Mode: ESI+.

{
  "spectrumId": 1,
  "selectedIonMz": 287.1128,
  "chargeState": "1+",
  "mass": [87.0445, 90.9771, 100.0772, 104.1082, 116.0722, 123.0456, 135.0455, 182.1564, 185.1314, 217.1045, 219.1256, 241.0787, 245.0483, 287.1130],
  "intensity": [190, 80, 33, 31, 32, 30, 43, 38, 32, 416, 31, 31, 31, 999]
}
Best ion formula, uncertain: C13H19O7+. Observed at 81 s.

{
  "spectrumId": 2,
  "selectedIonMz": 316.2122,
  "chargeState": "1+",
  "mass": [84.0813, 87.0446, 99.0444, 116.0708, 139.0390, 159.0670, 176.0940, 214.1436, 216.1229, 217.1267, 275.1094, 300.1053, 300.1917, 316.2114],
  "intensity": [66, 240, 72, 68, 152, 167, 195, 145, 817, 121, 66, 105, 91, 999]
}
C16H30NO5+; most likely C16H29NO5 as [M+H]+. No structure assigned. (p = 0.75). Observed at 81 s.
Candidates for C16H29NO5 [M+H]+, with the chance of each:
- 0.44 COC(=O)CCC(=O)OCCN1C(C)(C)CC(O)CC1(C)C
- 0.16 C=C(CC(=O)OC)OOCCN1C(C)(C)CC(O)CC1(C)C
- 0.40 something else
Peak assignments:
- m/z 84.0813 C5H10N+
- m/z 87.0446 C4H7O2+
- m/z 99.0444 C5H7O2+
- m/z 116.0708 C5H10NO2+
- m/z 139.0390 C7H7O3+ (loss of C9H23NO2)
- m/z 214.1436 C11H20NO3+ (loss of C5H10O2)
- m/z 216.1229 C10H18NO4+ (loss of C6H12O)
- m/z 316.2114 precursor

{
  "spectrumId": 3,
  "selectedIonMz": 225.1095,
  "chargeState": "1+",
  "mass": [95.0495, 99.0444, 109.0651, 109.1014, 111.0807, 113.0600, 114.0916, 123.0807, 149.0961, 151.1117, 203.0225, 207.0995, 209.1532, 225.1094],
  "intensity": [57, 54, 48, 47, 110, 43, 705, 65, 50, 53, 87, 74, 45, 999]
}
Best ion formula, uncertain: C10H18NaO4+. Observed at 70 s.

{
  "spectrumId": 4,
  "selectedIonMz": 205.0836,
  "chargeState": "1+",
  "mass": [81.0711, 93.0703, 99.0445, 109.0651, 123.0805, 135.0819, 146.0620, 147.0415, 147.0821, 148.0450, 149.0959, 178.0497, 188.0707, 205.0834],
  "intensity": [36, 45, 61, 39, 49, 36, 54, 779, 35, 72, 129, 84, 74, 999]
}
C10H14NaO3+; most likely C10H14O3 as [M+Na]+. No structure assigned. A better scan would help confirm this. (p = 0.79). Observed at 82 s.
Peak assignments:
- m/z 93.0703 C7H9+ (loss of C3H5NaO3)
- m/z 99.0445 C5H7O2+ (loss of C5H7NaO)
- m/z 109.0651 C7H9O+ (loss of C3H5NaO2)
- m/z 123.0805 C8H11O+ (loss of C2H3NaO2)
- m/z 147.0415 C7H8NaO2+ (loss of C3H6O)
- m/z 205.0834 precursor

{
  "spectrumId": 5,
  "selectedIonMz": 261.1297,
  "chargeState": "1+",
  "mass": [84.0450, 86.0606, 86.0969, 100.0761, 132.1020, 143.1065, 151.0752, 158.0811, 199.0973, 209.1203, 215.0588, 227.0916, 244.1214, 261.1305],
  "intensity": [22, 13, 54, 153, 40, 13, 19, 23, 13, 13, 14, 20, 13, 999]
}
No annotation. Observed at 71 s.

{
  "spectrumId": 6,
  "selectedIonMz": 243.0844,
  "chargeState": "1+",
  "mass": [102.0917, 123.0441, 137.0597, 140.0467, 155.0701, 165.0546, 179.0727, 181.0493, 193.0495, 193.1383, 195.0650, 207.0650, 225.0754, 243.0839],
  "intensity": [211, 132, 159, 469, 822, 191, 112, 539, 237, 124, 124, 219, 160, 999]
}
Neutral losses: H2O to 225.0754. Fragments with one fitting formula: 155.0701 C8H11O3+, 123.0441 C7H7O2+. Observed at 71 s.

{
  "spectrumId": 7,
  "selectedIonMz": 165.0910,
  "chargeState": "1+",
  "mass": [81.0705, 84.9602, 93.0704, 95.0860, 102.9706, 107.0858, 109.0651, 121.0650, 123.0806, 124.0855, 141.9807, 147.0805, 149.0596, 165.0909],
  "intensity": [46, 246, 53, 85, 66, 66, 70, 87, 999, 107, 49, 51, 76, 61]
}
C10H13O2+; most likely C10H12O2 as [M+H]+. No structure assigned. (p = 0.83). Observed at 74 s.
Peak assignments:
- m/z 81.0705 C6H9+ (loss of C4H4O2)
- m/z 93.0704 C7H9+ (loss of C3H4O2)
- m/z 95.0860 C7H11+ (loss of C3H2O2)
- m/z 107.0858 C8H11+ (loss of C2H2O2)
- m/z 109.0651 C7H9O+ (loss of C3H4O)
- m/z 121.0650 C8H9O+ (loss of C2H4O)
- m/z 123.0806 C8H11O+ (loss of C2H2O)
- m/z 147.0805 C10H11O+ (loss of H2O)
- m/z 149.0596 C9H9O2+ (loss of CH4)
- m/z 165.0909 precursor

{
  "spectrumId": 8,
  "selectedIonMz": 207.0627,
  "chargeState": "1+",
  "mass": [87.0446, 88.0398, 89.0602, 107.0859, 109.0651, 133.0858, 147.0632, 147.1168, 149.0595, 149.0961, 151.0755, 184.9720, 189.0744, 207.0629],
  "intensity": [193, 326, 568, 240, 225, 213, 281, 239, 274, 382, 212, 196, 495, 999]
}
Composition C9H12NaO4+; not identified further. Another ion of the same compound would help confirm this. Observed at 69 s.

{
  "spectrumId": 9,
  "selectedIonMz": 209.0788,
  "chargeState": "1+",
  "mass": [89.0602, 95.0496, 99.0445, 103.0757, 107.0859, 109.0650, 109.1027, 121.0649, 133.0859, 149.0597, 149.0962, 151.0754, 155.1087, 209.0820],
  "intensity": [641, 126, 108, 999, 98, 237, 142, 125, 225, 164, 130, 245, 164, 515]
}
Fragments with one fitting formula: 109.0650 C7H9O+, 107.0859 C8H11+, 103.0757 C5H11O2+, 99.0445 C5H7O2+, 95.0496 C6H7O+, 89.0602 C4H9O2+. Often a marker: 89.0602 (polyethylene glycol unit); isomers are possible. Observed at 80 s.

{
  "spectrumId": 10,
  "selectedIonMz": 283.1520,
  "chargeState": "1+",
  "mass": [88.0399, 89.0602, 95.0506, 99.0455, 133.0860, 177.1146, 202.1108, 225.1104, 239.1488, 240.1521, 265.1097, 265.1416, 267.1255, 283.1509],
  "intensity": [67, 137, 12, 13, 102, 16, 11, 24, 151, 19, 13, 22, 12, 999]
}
Best ion formula, uncertain: C13H24NaO5+. A better scan would help confirm this. (p = 0.85). Observed at 79 s.
Peak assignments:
- m/z 89.0602 C4H9O2+ (loss of C9H15NaO3)
- m/z 225.1104 C10H18NaO4+ (loss of C3H6O)
- m/z 265.1416 C13H22NaO4+ (loss of H2O)
- m/z 283.1509 precursor

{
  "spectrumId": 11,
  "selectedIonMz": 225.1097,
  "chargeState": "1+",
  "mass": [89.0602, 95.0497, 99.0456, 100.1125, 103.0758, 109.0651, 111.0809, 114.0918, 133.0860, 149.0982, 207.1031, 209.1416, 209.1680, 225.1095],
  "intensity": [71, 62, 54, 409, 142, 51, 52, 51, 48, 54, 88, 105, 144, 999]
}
Best ion formula, uncertain: C10H18NaO4+. A better scan would help confirm this. Observed at 76 s.

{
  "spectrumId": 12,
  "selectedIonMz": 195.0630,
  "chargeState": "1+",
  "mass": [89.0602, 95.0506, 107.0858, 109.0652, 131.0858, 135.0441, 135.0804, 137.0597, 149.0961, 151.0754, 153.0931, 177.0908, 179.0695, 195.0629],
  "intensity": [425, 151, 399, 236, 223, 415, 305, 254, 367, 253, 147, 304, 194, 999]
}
Composition C8H12NaO4+; not identified further. Another ion of the same compound would help confirm this. Observed at 78 s.

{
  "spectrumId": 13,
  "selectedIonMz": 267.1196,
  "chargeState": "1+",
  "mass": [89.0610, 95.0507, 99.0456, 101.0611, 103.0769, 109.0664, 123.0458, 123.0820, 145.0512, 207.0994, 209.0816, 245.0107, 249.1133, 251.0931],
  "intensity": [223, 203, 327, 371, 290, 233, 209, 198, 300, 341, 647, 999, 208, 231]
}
Neutral losses: C2H4O2 to 207.0994. Fragments with one fitting formula: 145.0512 C7H5N4+. Observed at 80 s.

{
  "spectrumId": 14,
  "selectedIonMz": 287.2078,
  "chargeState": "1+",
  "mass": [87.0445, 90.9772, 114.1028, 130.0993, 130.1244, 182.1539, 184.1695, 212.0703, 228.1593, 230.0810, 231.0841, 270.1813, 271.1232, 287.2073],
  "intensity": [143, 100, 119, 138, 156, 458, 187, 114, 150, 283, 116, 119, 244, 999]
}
Best ion formula, uncertain: C13H27N4O3+. Observed at 72 s.

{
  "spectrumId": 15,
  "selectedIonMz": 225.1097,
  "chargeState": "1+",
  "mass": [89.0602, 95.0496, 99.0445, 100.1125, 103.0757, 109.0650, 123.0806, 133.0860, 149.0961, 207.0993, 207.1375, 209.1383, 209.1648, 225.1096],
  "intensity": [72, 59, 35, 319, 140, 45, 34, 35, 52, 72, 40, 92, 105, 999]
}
C10H18NaO4+; most likely C10H18O4 as [M+Na]+. No structure assigned. Observed at 82 s.

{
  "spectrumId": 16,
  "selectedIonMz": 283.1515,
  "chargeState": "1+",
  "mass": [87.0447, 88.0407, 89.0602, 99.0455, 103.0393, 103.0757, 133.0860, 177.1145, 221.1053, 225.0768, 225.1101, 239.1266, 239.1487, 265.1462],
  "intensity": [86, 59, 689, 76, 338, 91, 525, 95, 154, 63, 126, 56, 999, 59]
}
Fragments with one fitting formula: 103.0757 C5H11O2+, 103.0393 C4H7O3+, 89.0602 C4H9O2+, 87.0447 C4H7O2+. Often a marker: 89.0602 (polyethylene glycol unit); isomers are possible. Observed at 74 s.

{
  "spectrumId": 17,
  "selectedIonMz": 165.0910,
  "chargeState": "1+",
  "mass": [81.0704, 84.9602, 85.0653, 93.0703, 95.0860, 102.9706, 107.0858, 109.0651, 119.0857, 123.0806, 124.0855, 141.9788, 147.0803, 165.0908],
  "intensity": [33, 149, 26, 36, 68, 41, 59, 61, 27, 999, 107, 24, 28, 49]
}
C10H13O2+; most likely C10H12O2 as [M+H]+. No structure assigned. (p = 0.83). Observed at 80 s.
Peak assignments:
- m/z 95.0860 C7H11+ (loss of C3H2O2)
- m/z 107.0858 C8H11+ (loss of C2H2O2)
- m/z 109.0651 C7H9O+ (loss of C3H4O)
- m/z 123.0806 C8H11O+ (loss of C2H2O)
- m/z 165.0908 precursor

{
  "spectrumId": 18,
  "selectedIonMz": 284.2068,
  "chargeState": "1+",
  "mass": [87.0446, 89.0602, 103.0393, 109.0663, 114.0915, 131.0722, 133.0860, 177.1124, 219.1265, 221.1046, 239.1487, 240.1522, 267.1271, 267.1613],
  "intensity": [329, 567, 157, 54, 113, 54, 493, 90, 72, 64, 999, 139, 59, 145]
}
Best ion formula, uncertain: C12H30NO6+. (p = 0.63). Observed at 70 s.
Candidates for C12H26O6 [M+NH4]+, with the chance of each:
- 0.18 3,6,9,12,15-Pentaoxaheptadecan-1-ol, CCOCCOCCOCCOCCOCCO
- 0.03 CCOC(COCCOCCOCCO)OCC (in silico)
- 0.79 something else
Peak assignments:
- m/z 87.0446 C4H7O2+ (loss of C8H23NO4)
- m/z 89.0602 C4H9O2+ (loss of C8H21NO4)
- m/z 103.0393 C4H7O3+ (loss of C8H23NO3)
- m/z 239.1487 C10H23O6+ (loss of C2H7N)

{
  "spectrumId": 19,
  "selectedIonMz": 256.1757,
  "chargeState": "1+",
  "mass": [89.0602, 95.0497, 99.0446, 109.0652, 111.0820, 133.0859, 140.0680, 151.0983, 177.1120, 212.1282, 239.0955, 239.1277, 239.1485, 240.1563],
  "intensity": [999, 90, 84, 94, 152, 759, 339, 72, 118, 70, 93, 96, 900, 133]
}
Likely pentaethylene glycol, OCCOCCOCCOCCOCCO (C10H22O6, [M+NH4]+). Class: Organooxygen compounds. (p = 0.79). Observed at 69 s.
Candidates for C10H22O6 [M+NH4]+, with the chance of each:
- 0.79 pentaethylene glycol, OCCOCCOCCOCCOCCO
- 0.21 something else
Peak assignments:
- m/z 89.0602 C4H9O2+ (piece *CCOCCO)
- m/z 95.0497 C6H7O+ (loss of C4H19NO5)
- m/z 99.0446 C5H7O2+ (loss of C5H19NO4)
- m/z 109.0652 C7H9O+ (loss of C3H17NO5)
- m/z 177.1120 C8H17O4+ (piece *CCOCCOCCOCCO)
- m/z 239.1485 C10H23O6+ (loss of NH3)

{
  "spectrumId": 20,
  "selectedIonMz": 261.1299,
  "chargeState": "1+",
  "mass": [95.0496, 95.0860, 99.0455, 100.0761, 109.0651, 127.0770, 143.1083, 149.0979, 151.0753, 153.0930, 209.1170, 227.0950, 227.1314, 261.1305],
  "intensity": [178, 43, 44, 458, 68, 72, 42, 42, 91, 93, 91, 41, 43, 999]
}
Best ion formula, uncertain: C10H22NaO6+. Another ion of the same compound would help confirm this. Observed at 83 s.

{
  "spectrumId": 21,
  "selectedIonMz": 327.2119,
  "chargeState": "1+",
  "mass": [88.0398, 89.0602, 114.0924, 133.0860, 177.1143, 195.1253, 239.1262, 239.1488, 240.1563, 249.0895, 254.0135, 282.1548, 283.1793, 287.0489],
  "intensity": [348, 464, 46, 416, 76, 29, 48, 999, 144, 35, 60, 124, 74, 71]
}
C13H31N2O7+; most likely C13H27NO7 as [M+NH4]+. No structure assigned. (p = 0.80). Observed at 78 s.
Peak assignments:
- m/z 88.0398 C3H6NO2+
- m/z 89.0602 C4H9O2+
- m/z 114.0924 C6H12NO+
- m/z 239.1488 C10H23O6+ (loss of C3H8N2O)
- m/z 282.1548 C11H24NO7+ (loss of C2H7N)

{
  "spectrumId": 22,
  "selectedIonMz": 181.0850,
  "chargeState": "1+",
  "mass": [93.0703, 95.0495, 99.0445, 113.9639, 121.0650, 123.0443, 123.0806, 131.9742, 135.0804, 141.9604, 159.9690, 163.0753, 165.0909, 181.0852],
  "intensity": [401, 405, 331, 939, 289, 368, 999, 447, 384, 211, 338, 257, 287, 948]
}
Best ion formula, uncertain: C10H13O3+. (p = 0.67). Observed at 79 s.
Peak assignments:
- m/z 93.0703 C7H9+ (loss of C3H4O3)
- m/z 95.0495 C6H7O+ (loss of C4H6O2)
- m/z 99.0445 C5H7O2+ (loss of C5H6O)
- m/z 121.0650 C8H9O+ (loss of C2H4O2)
- m/z 123.0443 C7H7O2+ (loss of C3H6O)
- m/z 123.0806 C8H11O+ (loss of C2H2O2)
- m/z 135.0804 C9H11O+ (loss of CH2O2)
- m/z 163.0753 C10H11O2+ (loss of H2O)
- m/z 181.0852 precursor

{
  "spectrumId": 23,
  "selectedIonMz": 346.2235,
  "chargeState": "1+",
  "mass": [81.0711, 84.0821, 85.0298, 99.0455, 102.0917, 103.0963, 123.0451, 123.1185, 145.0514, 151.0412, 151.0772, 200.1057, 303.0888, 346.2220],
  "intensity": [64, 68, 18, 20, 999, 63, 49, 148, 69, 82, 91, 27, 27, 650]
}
Best ion formula, uncertain: C17H32NO6+. A better scan would help confirm this. (p = 0.66). Observed at 76 s.
Peak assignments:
- m/z 102.0917 C5H12NO+
- m/z 123.0451 C7H7O2+
- m/z 346.2220 precursor

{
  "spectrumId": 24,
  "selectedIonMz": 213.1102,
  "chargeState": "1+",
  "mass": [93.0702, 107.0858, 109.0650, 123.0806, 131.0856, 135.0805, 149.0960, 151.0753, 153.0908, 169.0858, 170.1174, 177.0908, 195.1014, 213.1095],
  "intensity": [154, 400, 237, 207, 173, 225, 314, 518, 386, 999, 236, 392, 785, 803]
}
Best ion formula, uncertain: C9H18NaO4+. The call may need more than this one scan. Observed at 80 s.

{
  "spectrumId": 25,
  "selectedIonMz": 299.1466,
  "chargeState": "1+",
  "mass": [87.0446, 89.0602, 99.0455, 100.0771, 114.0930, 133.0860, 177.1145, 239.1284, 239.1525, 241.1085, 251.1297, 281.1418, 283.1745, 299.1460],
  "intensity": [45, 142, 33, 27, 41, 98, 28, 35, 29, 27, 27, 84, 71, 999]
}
Composition C13H24NaO6+; not identified further. A better scan would help confirm this. Observed at 72 s.

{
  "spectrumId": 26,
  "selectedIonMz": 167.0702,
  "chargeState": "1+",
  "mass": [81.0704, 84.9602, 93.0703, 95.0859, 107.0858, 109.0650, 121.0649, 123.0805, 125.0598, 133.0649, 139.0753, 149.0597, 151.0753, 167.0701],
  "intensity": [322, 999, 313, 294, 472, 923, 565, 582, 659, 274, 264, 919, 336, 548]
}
C9H11O3+; most likely C9H10O3 as [M+H]+. No structure assigned. (p = 0.83). Observed at 69 s.
Candidates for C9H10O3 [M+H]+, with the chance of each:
- 0.06 3-phenyllactic acid, O=C(O)C(O)Cc1ccccc1
- 0.04 3-[5-(hydroxymethyl)furan-2-yl]-2-methylprop-2-enal, CC(C=O)=Cc1ccc(CO)o1
- 0.90 something else
Peak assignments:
- m/z 81.0704 C6H9+ (loss of C3H2O3)
- m/z 93.0703 C7H9+ (loss of C2H2O3)
- m/z 95.0859 C7H11+ (loss of C2O3)
- m/z 109.0650 C7H9O+ (loss of C2H2O2)
- m/z 121.0649 C8H9O+ (loss of CH2O2)
- m/z 123.0805 C8H11O+ (loss of CO2)
- m/z 125.0598 C7H9O2+ (loss of C2H2O)
- m/z 139.0753 C8H11O2+ (loss of CO)
- m/z 149.0597 C9H9O2+ (loss of H2O)
- m/z 167.0701 precursor

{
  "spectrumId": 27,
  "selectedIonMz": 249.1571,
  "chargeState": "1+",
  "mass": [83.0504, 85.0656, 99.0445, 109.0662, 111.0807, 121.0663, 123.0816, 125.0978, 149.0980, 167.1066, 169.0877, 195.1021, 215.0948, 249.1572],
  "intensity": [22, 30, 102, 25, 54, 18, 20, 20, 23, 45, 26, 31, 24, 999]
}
Composition C12H22N2NaO2+; not identified further. Another ion of the same compound would help confirm this. Observed at 81 s.

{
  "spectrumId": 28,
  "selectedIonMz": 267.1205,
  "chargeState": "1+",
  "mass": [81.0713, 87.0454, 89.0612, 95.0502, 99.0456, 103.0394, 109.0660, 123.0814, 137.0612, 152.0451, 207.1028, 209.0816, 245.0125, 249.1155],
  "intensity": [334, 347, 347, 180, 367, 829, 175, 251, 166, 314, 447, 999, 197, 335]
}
Fragments with one fitting formula: 152.0451 C6H6N3O2+, 103.0394 C4H7O3+. Observed at 74 s.

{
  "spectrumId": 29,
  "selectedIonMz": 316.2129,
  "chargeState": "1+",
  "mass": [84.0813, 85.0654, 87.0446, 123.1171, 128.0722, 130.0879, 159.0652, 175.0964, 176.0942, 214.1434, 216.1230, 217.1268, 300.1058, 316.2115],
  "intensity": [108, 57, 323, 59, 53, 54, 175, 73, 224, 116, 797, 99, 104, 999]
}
[M+H]+ of C16H29NO5; best candidate, uncertain: COC(=O)CCC(=O)OCCN1C(C)(C)CC(O)CC1(C)C. (p = 0.58). Observed at 75 s.
Candidates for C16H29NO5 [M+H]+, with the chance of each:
- 0.58 COC(=O)CCC(=O)OCCN1C(C)(C)CC(O)CC1(C)C
- 0.06 C=C(CC(=O)OC)OOCCN1C(C)(C)CC(O)CC1(C)C
- 0.03 COC(=O)CCC(=O)OCCN1C(C)(C)CCC(O)C1(C)C
- 0.33 something else
Peak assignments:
- m/z 84.0813 C5H10N+
- m/z 85.0654 C5H9O+
- m/z 87.0446 C4H7O2+
- m/z 123.1171 C9H15+ (loss of C7H15NO5)
- m/z 159.0652 C7H11O4+ (loss of C9H19NO)
- m/z 175.0964 C8H15O4+ (loss of C8H15NO)
- m/z 214.1434 C11H20NO3+ (loss of C5H10O2)
- m/z 216.1230 C10H18NO4+ (loss of C6H12O)
- m/z 316.2115 precursor

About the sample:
Listed for the study as a whole: Homo sapiens, environmental samples
Acquired on: Orbitrap (Q-Exactive)
Study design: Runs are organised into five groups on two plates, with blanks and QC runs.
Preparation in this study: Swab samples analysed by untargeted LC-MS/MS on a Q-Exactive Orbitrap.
Run details: material: swab
